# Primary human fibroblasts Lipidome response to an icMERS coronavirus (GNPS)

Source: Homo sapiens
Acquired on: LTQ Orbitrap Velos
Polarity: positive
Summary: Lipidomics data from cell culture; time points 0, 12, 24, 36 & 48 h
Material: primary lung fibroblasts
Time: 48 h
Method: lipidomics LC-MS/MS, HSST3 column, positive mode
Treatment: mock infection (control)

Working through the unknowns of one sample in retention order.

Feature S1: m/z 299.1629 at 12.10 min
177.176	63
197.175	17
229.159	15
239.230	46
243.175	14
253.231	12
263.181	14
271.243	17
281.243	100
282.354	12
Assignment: Ion formula C17H24NaO3+; adduct and structure open. Another ion of the same compound would help confirm this. Much of the strong signal is not assigned to this ion.

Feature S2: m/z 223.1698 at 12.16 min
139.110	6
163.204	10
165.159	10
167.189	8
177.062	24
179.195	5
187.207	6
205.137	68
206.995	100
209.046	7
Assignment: Reads as siloxane background ion. This scan alone may not settle the call.

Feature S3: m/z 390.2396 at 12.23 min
306.241	100	C19H32NO2+ loss of C2N2O2
307.169	17
362.260	5
Assignment: Best ion formula, uncertain: C21H32N3O4+. This scan alone may not settle the call.

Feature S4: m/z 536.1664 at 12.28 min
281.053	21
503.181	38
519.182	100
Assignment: Reads as siloxane background ion. This scan alone may not settle the call.

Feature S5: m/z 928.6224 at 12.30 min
117.091	6	C6H13O2+
121.065	39	C8H9O+
131.070	11	C6H11O3+
133.086	86	C6H13O3+
147.080	34	C10H11O+
149.096	18	C10H13O+
165.091	19	C10H13O2+
177.112	11	C8H17O4+
233.190	100	C16H25O+
277.216	60	C18H29O2+
Assignment: Ion C46H90NO17+, likely [M+NH4]+ of C46H86O17; structure open.
Structure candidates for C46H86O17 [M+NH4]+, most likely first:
  27% CC(C)(C)CC(C)(C)c1ccc(OCCOCCOCCOCCOCCOCCOCCOCCOCCOCCOCCOCCOCCOCCOCCOCCO)cc1
  13% CCCCCCCCc1ccc(OCCOCCOCCOCCOCCOCCOCCOCCOCCOCCOCCOCCOCCOCCOCCOCCO)cc1
  60% something else

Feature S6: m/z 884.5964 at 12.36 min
121.065	18	C8H9O+
131.070	14	C6H11O3+
133.086	100	C6H13O3+
147.080	17	C10H11O+
149.096	8	C10H13O+
165.091	17	C10H13O2+
175.096	8	C8H15O4+
177.112	21	C8H17O4+
233.189	58	C16H25O+
277.216	69	C18H29O2+
Assignment: Ion C44H86NO16+, likely [M+NH4]+ of C44H82O16; structure open.
Structure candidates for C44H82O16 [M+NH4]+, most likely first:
  31% CC(C)(C)CC(C)(C)c1ccc(OCCOCCOCCOCCOCCOCCOCCOCCOCCOCCOCCOCCOCCOCCOCCO)cc1
  12% CCCCCCCCc1ccc(OCCOCCOCCOCCOCCOCCOCCOCCOCCOCCOCCOCCOCCOCCOCCO)cc1
  57% something else

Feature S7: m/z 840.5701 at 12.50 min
121.065	18	C8H9O+
131.070	12	C6H11O3+
133.086	100	C6H13O3+
147.080	17	C10H11O+
165.091	18	C10H13O2+
175.097	7	C8H15O4+
177.112	20	C8H17O4+
233.190	56	C16H25O+
259.206	8	C18H27O+
277.216	73	C18H29O2+
Assignment: Tentatively Triton X-100.14, CC(C)(C)CC(C)(C)c1ccc(OCCOCCOCCOCCOCCOCCOCCOCCOCCOCCOCCOCCOCCOCCO)cc1 or a related isomer (C42H78O15, [M+NH4]+).
Structure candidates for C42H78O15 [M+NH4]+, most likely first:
  35% Triton X-100.14, CC(C)(C)CC(C)(C)c1ccc(OCCOCCOCCOCCOCCOCCOCCOCCOCCOCCOCCOCCOCCOCCO)cc1
  15% CCCCCCCCc1ccc(OCCOCCOCCOCCOCCOCCOCCOCCOCCOCCOCCOCCOCCOCCO)cc1
  50% something else

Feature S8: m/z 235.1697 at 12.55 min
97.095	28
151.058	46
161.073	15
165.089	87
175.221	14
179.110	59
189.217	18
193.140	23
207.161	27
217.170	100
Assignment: Ion formula C15H23O2+; adduct and structure open. This scan alone may not settle the call. Much of the strong signal is not assigned to this ion.

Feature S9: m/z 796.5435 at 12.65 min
121.065	18	C8H9O+
131.070	11	C6H11O3+
133.086	100	C6H13O3+
147.080	17	C10H11O+
149.096	7	C10H13O+
165.091	17	C10H13O2+
177.112	22	C8H17O4+
233.190	55	C16H25O+
259.206	7	C18H27O+
277.216	78	C18H29O2+
Assignment: Tentatively Triton X-100.13, CC(C)(C)CC(C)(C)c1ccc(OCCOCCOCCOCCOCCOCCOCCOCCOCCOCCOCCOCCOCCO)cc1 or a related isomer (C40H74O14, [M+NH4]+).
Structure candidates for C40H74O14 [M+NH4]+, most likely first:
  36% Triton X-100.13, CC(C)(C)CC(C)(C)c1ccc(OCCOCCOCCOCCOCCOCCOCCOCCOCCOCCOCCOCCOCCO)cc1
  13% CCCCCCCCc1ccc(OCCOCCOCCOCCOCCOCCOCCOCCOCCOCCOCCOCCOCCO)cc1
  51% something else

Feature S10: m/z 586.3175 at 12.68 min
107.049	5	C7H7O+
133.065	14	C9H9O+
135.080	100	C9H11O+
173.096	12	C12H13O+
191.107	5	C12H15O2+
285.148	45	C18H21O3+
325.180	47	C21H25O3+
419.221	6	C27H31O4+
569.290	41	C36H41O6+ loss of NH3
Assignment: Tentatively CC(C)(c1ccc(O)cc1)c1ccc(OCC(O)COc2ccc(C(C)(C)c3ccc(OCC4CO4)cc3)cc2)cc1 or a related isomer (C36H40O6, [M+NH4]+). Class: Benzene and substituted derivatives.
Structure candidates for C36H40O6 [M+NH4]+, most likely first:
  22% CC(C)(c1ccc(O)cc1)c1ccc(OCC(O)COc2ccc(C(C)(C)c3ccc(OCC4CO4)cc3)cc2)cc1
  22% CC1(C)c2ccc(cc2)OCC(O)COc2ccc(cc2)C(C)(C)c2ccc(cc2)OCC(O)COc2ccc1cc2
  56% something else

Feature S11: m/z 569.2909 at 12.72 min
135.039	40
173.094	8
265.156	30	C19H21O+
283.158	13
285.173	100	C15H25O5+
325.229	97
327.234	50	C22H31O2+
457.337	9
486.395	9
551.435	7
Assignment: Tentatively CC(C)(c1ccc(O)cc1)c1ccc(OCC(O)COc2ccc(C(C)(C)c3ccc(OCC4CO4)cc3)cc2)cc1 or a related isomer (C36H40O6, [M+H]+). Class: Benzene and substituted derivatives. This scan alone may not settle the call.
Structure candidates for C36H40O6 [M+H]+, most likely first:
  22% CC1(C)c2ccc(cc2)OCC(O)COc2ccc(cc2)C(C)(C)c2ccc(cc2)OCC(O)COc2ccc1cc2
  18% CC(C)(c1ccc(O)cc1)c1ccc(OCC(O)COc2ccc(C(C)(C)c3ccc(OCC4CO4)cc3)cc2)cc1
  60% something else

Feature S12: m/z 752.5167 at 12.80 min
121.065	19	C8H9O+
131.070	10	C6H11O3+
133.086	100	C6H13O3+
147.080	16	C10H11O+
165.091	21	C10H13O2+
177.112	27	C8H17O4+
209.117	7	C12H17O3+
233.190	53	C16H25O+
259.206	8	C18H27O+
277.216	80	C18H29O2+
Assignment: Tentatively CC(C)(C)CC(C)(C)c1ccc(OCCOCCOCCOCCOCCOCCOCCOCCOCCOCCOCCOCCO)cc1 or a related isomer (C38H70O13, [M+NH4]+).
Structure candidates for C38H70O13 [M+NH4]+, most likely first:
  32% CC(C)(C)CC(C)(C)c1ccc(OCCOCCOCCOCCOCCOCCOCCOCCOCCOCCOCCOCCO)cc1
  17% CCCCCCCCc1ccc(OCCOCCOCCOCCOCCOCCOCCOCCOCCOCCOCCOCCO)cc1
  51% something else

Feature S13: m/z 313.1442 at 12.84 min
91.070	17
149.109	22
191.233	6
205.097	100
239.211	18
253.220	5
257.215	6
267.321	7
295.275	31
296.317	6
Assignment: Ion formula C19H21O4+; adduct and structure open. This scan alone may not settle the call. Much of the strong signal is not assigned to this ion.

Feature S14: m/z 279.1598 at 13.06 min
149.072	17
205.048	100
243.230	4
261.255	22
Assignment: Ion formula C16H23O4+; adduct and structure open. This scan alone may not settle the call. Much of the strong signal is not assigned to this ion.

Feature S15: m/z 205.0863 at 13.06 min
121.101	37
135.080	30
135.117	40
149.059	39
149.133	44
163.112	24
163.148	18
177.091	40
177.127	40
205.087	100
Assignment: Ion formula C12H13O3+; adduct and structure open.

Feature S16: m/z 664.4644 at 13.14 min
121.065	20	C8H9O+
131.070	9	C6H11O3+
133.086	100	C6H13O3+
147.080	14	C10H11O+
165.091	26	C10H13O2+
177.112	27	C8H17O4+
209.117	10	C12H17O3+
233.190	46	C16H25O+
277.216	84	C18H29O2+
321.242	8	C20H33O3+
Assignment: Tentatively Oxtoxynol-10, CC(C)(C)CC(C)(C)c1ccc(OCCOCCOCCOCCOCCOCCOCCOCCOCCOCCO)cc1 or a related isomer (C34H62O11, [M+NH4]+). Class: Benzene and substituted derivatives.
Structure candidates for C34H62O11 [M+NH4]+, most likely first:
  32% Oxtoxynol-10, CC(C)(C)CC(C)(C)c1ccc(OCCOCCOCCOCCOCCOCCOCCOCCOCCOCCO)cc1
  9% CCCCCCCCc1ccc(OCCOCCOCCOCCOCCOCCOCCOCCOCCOCCO)cc1
  3% CCCCCC(C)(C)c1ccc(OCCOCCOCCOCCOCCOCCOCCOCCOCCOCCO)cc1
  56% something else

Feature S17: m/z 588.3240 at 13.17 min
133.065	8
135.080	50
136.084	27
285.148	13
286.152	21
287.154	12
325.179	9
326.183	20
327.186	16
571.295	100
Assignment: Precursor loses NH3 to 571.295. Tentative formulas, best first: C31H46N3O8+ (score 0.18, explains 97%). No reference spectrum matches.

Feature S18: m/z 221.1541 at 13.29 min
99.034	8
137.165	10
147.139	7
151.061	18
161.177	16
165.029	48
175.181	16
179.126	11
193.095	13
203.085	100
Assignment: Best ion formula, uncertain: C14H21O2+. This scan alone may not settle the call. Much of the strong signal is not assigned to this ion.

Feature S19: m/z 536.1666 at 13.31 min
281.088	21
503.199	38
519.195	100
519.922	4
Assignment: Reads as siloxane background ion. This scan alone may not settle the call.

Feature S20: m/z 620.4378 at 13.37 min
121.065	22	C8H9O+
133.086	100	C6H13O3+
147.081	13	C10H11O+
165.091	30	C10H13O2+
177.112	27	C8H17O4+
209.117	13	C12H17O3+
233.190	44	C16H25O+
259.206	8	C18H27O+
277.217	84	C18H29O2+
321.243	9	C20H33O3+
Assignment: Tentatively CCCCCCCCc1ccc(OCCOCCOCCOCCOCCOCCOCCOCCOCCO)cc1 or a related isomer (C32H58O10, [M+NH4]+). Class: Benzene and substituted derivatives.
Structure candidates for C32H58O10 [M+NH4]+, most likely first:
  30% Igepal CA, CC(C)(C)CC(C)(C)c1ccc(OCCOCCOCCOCCOCCOCCOCCOCCOCCO)cc1
  14% CCCCCCCCc1ccc(OCCOCCOCCOCCOCCOCCOCCOCCOCCO)cc1
  56% something else

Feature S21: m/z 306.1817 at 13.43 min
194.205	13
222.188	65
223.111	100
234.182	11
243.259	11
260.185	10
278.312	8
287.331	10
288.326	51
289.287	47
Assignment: Best ion formula, uncertain: C16H24N3O3+. This scan alone may not settle the call.

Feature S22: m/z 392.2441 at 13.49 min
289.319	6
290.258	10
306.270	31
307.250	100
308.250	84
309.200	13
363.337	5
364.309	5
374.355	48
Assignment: Best ion formula, uncertain: C22H34NO5+. This scan alone may not settle the call.

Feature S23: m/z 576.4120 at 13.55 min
121.065	25	C8H9O+
133.086	100	C6H13O3+
147.081	13	C10H11O+
165.091	39	C10H13O2+
177.112	30	C8H17O4+
209.117	17	C12H17O3+
233.190	42	C16H25O+
277.217	90	C18H29O2+
321.243	10
447.259	14	C22H39O9+
Assignment: Tentatively Anapoe-X-114, CC(C)(C)CC(C)(C)c1ccc(OCCOCCOCCOCCOCCOCCOCCOCCO)cc1 or a related isomer (C30H54O9, [M+NH4]+). Class: Benzene and substituted derivatives.
Structure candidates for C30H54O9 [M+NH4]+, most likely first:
  36% Anapoe-X-114, CC(C)(C)CC(C)(C)c1ccc(OCCOCCOCCOCCOCCOCCOCCOCCO)cc1
  64% something else

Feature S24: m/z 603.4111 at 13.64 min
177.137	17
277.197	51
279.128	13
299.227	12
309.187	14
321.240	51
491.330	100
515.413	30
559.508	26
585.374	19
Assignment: Best ion formula, uncertain: C32H59O10+. This scan alone may not settle the call. Much of the strong signal is not assigned to this ion.

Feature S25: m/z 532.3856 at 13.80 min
121.065	31	C8H9O+
133.086	100
147.080	13	C10H11O+
165.091	49	C10H13O2+
177.112	30
209.117	24	C12H17O3+
233.190	39	C16H25O+
277.216	81	C18H29O2+
403.233	30	C20H35O8+
515.358	12	C28H51O8+ loss of NH3
Assignment: [M+NH4]+ of C28H50O8; best candidate, uncertain: CC(C)(C)CC(C)(C)c1ccc(OCCOCCOCCOCCOCCOCCOCCO)cc1. Class: Benzene and substituted derivatives. This scan alone may not settle the call.
Structure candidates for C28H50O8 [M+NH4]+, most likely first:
  67% CC(C)(C)CC(C)(C)c1ccc(OCCOCCOCCOCCOCCOCCOCCO)cc1
  33% something else

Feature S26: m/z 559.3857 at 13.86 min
133.060	11
177.106	12
255.211	11	C19H27+
277.241	53
321.282	26	C21H37O2+
323.217	9
359.236	9
447.296	100	C23H43O8+
471.427	18
515.451	20
Assignment: Ion C30H55O9+, likely [M+H]+ of C30H54O9; structure open. This scan alone may not settle the call.
Structure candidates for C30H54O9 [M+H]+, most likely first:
  31% Anapoe-X-114, CC(C)(C)CC(C)(C)c1ccc(OCCOCCOCCOCCOCCOCCOCCOCCO)cc1
  12% CCCCCCCCc1ccc(OCCOCCOCCOCCOCCOCCOCCOCCO)cc1
  57% something else

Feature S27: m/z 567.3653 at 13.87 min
123.117	3	C9H15+
202.107	11	C9H16NO4+
284.186	2	C15H26NO4+
485.286	46
511.301	2	C26H43N2O8+ loss of C4H8
567.364	100	precursor
Assignment: Ion C30H51N2O8+, likely [M+H]+ of C30H50N2O8; structure open.

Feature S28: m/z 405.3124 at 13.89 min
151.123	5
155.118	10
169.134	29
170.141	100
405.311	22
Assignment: Tentative formulas, best first: C24H41N2O3+ (score 0.48, explains 100%). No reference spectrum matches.

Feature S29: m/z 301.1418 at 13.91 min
104.071	2
149.059	1
187.112	1	C13H15O+
245.078	2	C12H14NaO4+ loss of C4H8
301.141	100	precursor
Assignment: Ion C16H22NaO4+, likely [M+Na]+ of C16H22O4; structure open. This scan alone may not settle the call.
Structure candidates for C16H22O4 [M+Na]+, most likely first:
  18% Dibutyl phthalate, CCCCOC(=O)c1ccccc1C(=O)OCCCC
  4% Diisobutyl phthalate, CC(C)COC(=O)c1ccccc1C(=O)OCC(C)C
  78% something else

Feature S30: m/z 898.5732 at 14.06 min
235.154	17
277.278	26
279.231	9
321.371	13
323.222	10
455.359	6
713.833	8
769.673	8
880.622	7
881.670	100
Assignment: Ion formula C44H84NO17+; adduct and structure open. This scan alone may not settle the call. Much of the strong signal is not assigned to this ion.
